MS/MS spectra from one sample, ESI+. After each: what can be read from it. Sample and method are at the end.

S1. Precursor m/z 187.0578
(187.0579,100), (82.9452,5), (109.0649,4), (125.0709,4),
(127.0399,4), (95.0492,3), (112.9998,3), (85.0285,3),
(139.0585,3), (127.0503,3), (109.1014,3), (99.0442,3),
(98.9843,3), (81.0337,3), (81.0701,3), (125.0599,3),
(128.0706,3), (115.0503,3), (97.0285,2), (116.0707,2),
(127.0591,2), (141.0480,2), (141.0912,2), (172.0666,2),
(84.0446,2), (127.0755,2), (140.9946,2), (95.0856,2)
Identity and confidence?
Best ion formula, uncertain: C6H12NaO5+. A better scan would help confirm this. Eluted at 48 s.

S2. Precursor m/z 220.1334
(220.1339,100) <C13H18NO2+ (precursor)>, (142.0864,11) <C7H12NO2+>, (99.0442,10) <C5H7O2+>, (128.0707,8) <C6H10NO2+>,
(125.0598,7) <C7H9O2+>, (111.0442,7) <C6H7O2+>, (202.1075,7), (184.0970,6),
(83.0494,6) <C5H7O+>, (110.0602,5) <C6H8NO+>, (170.0814,5), (124.0758,4) <C7H10NO+>,
(205.1590,4), (140.0706,4) <C7H10NO2+>, (98.0601,3) <C5H8NO+>, (100.0758,3) <C5H10NO+>,
(202.1236,3) <C13H16NO+>, (142.0500,3), (85.0286,3) <C4H5O2+>, (143.0707,3),
(166.0863,3) <C9H12NO2+>, (113.0598,3) <C6H9O2+>, (84.0446,3) <C4H6NO+>, (126.0551,2) <C6H8NO2+>,
(97.0649,2) <C6H9O+>, (152.0708,2) <C8H10NO2+>, (86.0602,2) <C4H8NO+>, (160.0972,2)
Annotation?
Ion C13H18NO2+, likely [M+H]+ of C13H17NO2; structure open. Eluted at 50 s.

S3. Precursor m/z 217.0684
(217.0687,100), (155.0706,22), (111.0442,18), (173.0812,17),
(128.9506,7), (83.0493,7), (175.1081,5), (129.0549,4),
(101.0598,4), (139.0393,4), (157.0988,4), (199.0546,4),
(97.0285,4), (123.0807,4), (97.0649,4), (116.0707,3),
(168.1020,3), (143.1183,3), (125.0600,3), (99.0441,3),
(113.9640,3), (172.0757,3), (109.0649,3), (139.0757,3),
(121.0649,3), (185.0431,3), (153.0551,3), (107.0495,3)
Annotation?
Ion C7H14NaO6+, likely [M+Na]+ of C7H14O6; structure open. Eluted at 50 s.

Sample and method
Source given for the study: Ocean Environmental Samples
Acquired on: Q Exactive
Sample metadata: method: Q Exactive
Study: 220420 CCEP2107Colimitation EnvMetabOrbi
